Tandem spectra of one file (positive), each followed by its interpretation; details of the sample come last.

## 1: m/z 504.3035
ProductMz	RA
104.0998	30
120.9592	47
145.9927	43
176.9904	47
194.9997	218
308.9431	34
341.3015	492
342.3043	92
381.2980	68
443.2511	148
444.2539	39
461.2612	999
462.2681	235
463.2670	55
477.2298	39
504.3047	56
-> A weak lead: LPE 18:0, C23H48NO7P, [M+Na]+. Retention time: 6.3 min.
Annotated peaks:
  m/z 381.2980 C21H42NaO4+
  m/z 443.2511 C21H41NaO6P+ loss of C2H7NO
  m/z 461.2612 C21H43NaO7P+ loss of C2H5N
  m/z 504.3047 C23H48NNaO7P+ precursor

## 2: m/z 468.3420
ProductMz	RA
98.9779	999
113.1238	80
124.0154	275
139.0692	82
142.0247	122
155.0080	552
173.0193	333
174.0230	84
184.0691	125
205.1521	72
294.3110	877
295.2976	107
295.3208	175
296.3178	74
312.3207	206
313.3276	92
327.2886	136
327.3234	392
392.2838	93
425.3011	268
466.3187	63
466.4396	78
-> Tentative composition C23H51NO6P+. Retention time: 6.4 min.

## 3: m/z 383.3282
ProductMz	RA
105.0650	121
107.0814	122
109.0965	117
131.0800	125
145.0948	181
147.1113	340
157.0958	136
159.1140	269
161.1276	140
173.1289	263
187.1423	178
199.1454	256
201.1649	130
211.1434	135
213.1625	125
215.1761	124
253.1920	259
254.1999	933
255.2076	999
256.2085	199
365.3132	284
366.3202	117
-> Tentative composition C27H43O+. A better scan would help confirm this. Much of the strong signal is not assigned to this ion. Retention time: 6.4 min.

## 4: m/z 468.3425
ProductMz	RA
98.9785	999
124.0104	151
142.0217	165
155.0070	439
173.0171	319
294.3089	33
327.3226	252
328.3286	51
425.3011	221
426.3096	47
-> Ion formula C23H51NO6P+; adduct and structure open. A better scan would help confirm this. Much of the strong signal is not assigned to this ion. Retention time: 6.5 min.

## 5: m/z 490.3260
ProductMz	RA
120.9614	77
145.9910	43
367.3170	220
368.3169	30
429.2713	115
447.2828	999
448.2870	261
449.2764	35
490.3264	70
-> Probably LPE O-18:0, C23H50NO6P, as [M+Na]+. Retention time: 6.5 min.
Annotated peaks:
  m/z 367.3170 C21H44NaO3+
  m/z 429.2713 C21H43NaO5P+ loss of C2H7NO
  m/z 447.2828 C21H45NaO6P+ loss of C2H5N
  m/z 490.3264 C23H50NNaO6P+ precursor

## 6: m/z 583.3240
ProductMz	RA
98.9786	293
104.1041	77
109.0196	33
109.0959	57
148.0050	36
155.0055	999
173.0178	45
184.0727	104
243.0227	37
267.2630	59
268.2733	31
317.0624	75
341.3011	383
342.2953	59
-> Tentative composition C27H52O11P+. Retention time: 6.6 min.
Annotated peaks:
  m/z 184.0727 C9H12O4+•
  m/z 317.0624 C9H18O10P+

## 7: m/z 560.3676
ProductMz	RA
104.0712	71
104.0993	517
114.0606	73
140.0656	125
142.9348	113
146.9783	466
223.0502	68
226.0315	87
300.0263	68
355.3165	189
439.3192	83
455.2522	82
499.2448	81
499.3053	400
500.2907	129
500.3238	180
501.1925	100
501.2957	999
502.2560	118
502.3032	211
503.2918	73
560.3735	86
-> A weak lead: PC O-19:0, C27H56NO7P, [M+Na]+. Retention time: 6.7 min.
Annotated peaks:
  m/z 104.0712 C4H10NO2+
  m/z 439.3192 C22H48O6P+
  m/z 501.2957 C24H47NaO7P+ loss of C3H9N
  m/z 560.3735 C27H56NNaO7P+ precursor

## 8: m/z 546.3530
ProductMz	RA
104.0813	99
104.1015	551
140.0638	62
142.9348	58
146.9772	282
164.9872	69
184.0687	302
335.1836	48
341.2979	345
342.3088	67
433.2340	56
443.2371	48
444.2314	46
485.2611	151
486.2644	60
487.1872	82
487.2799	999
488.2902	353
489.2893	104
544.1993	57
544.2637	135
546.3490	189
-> Probably LPC 18:0, C26H54NO7P, as [M+Na]+. Retention time: 6.9 min.
Annotated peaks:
  m/z 433.2340 C19H39NaO7P+
  m/z 487.2799 C23H45NaO7P+ loss of C3H9N
  m/z 546.3490 C26H54NNaO7P+ precursor

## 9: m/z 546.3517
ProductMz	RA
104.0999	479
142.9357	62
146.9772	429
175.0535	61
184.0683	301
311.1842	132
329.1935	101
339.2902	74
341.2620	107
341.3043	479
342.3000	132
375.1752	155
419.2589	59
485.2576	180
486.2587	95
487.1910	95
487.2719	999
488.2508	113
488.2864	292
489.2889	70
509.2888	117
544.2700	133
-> Ion formula C26H54NNaO7P+; adduct and structure open. Much of the strong signal is not assigned to this ion. Retention time: 7.0 min.

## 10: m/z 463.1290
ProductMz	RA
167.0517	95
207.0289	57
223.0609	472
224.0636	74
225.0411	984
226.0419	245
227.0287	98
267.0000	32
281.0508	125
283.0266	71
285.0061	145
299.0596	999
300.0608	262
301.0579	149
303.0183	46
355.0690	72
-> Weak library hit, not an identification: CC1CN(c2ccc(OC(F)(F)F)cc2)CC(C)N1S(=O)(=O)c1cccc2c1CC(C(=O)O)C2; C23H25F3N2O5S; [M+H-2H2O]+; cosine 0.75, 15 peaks. No formula scored well. Retention time: 7.1 min.

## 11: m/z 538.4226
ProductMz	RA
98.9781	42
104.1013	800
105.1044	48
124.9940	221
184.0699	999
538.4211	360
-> Tentative composition C28H61NO6P+. A better scan would help confirm this. Much of the strong signal is not assigned to this ion. Retention time: 7.3 min.

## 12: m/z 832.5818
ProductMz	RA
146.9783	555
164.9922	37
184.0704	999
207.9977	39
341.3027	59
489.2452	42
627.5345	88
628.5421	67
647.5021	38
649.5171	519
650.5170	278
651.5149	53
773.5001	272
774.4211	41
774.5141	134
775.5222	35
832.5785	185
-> Tentative composition C46H84NNaO8P+. Class: Glycerophospholipids. Retention time: 7.3 min.
Annotated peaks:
  m/z 341.3027 C21H41O3+
  m/z 774.5141 C43H76NaO8P+•
  m/z 832.5785 C46H84NNaO8P+ precursor

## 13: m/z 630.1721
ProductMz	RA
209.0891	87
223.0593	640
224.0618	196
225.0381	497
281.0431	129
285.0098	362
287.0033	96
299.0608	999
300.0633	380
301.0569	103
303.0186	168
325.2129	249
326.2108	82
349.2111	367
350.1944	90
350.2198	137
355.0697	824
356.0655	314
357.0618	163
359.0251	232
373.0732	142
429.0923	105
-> Likely siloxane background ion. Retention time: 7.3 min.

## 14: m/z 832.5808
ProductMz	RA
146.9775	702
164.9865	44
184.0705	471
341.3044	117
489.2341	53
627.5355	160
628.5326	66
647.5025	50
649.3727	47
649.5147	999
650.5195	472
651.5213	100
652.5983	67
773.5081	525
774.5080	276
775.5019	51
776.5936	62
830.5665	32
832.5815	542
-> Tentative composition C46H84NNaO8P+. Class: Glycerophospholipids. Retention time: 7.4 min.
Annotated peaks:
  m/z 341.3044 C21H41O3+
  m/z 489.2341 C25H39NaO6P+
  m/z 773.5081 C43H75NaO8P+ loss of C3H9N
  m/z 774.5080 C42H74NNaO8P+ loss of C4H10
  m/z 832.5815 C46H84NNaO8P+ precursor

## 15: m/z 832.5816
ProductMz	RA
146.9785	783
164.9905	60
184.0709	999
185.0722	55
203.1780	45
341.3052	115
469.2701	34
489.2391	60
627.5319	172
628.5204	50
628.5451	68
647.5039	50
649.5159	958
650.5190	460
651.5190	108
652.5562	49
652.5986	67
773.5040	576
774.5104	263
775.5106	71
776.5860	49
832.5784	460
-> Tentative composition C46H84NNaO8P+. Class: Glycerophospholipids. Retention time: 7.5 min.
Annotated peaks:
  m/z 341.3052 C21H41O3+
  m/z 489.2391 C25H39NaO6P+
  m/z 773.5040 C43H75NaO8P+ loss of C3H9N
  m/z 774.5104 C43H76NaO8P+•
  m/z 776.5860 C44H84NNaO6P+ loss of C2O2
  m/z 832.5784 C46H84NNaO8P+ precursor

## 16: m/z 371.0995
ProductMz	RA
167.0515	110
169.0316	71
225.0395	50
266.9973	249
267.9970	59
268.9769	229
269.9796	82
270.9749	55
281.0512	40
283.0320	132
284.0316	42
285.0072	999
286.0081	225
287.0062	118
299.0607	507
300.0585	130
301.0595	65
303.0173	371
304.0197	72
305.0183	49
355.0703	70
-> Likely siloxane background ion. Retention time: 7.6 min.

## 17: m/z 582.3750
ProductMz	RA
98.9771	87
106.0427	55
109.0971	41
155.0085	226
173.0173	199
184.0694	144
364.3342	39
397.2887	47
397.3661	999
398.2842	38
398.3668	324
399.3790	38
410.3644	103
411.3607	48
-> A weak lead: LPS 22:0, C28H56NO9P, [M+H]+. Retention time: 7.8 min.
Annotated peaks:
  m/z 397.3661 C25H49O3+
  m/z 410.3644 C25H48NO3+

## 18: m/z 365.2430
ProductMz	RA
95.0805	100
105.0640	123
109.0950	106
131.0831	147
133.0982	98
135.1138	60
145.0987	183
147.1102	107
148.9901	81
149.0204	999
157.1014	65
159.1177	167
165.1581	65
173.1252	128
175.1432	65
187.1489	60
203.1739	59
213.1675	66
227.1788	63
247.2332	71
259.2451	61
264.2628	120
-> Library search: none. No formula scored well. Fragments with one fitting formula: 159.1177 C12H15+, 157.1014 C12H13+. Retention time: 7.8 min.

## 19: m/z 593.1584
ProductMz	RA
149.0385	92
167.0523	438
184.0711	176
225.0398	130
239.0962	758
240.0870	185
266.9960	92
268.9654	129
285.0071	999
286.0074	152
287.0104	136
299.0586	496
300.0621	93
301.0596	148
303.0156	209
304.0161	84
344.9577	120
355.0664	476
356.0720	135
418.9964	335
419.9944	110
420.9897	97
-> Likely siloxane background ion. Retention time: 8.1 min.

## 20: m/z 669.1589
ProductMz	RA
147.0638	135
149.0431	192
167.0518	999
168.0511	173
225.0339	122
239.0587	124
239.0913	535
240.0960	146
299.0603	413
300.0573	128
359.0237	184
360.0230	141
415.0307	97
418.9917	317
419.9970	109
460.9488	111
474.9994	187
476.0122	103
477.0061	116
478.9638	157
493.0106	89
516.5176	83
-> Likely siloxane background ion. Retention time: 8.5 min.

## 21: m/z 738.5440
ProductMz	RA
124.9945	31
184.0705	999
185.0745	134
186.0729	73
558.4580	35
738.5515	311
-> Ion formula C42H77NO7P+; adduct and structure open. A better scan would help confirm this. Retention time: 8.5 min.

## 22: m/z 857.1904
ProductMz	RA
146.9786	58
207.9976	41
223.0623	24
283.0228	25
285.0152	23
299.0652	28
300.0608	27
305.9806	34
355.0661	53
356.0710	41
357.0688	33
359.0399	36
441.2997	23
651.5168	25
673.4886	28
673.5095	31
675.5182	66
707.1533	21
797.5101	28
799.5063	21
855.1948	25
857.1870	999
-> Likely siloxane background ion. A better scan would help confirm this. Retention time: 8.5 min.

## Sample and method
Source given for the study: animalia
Instrument: maXis
Preparation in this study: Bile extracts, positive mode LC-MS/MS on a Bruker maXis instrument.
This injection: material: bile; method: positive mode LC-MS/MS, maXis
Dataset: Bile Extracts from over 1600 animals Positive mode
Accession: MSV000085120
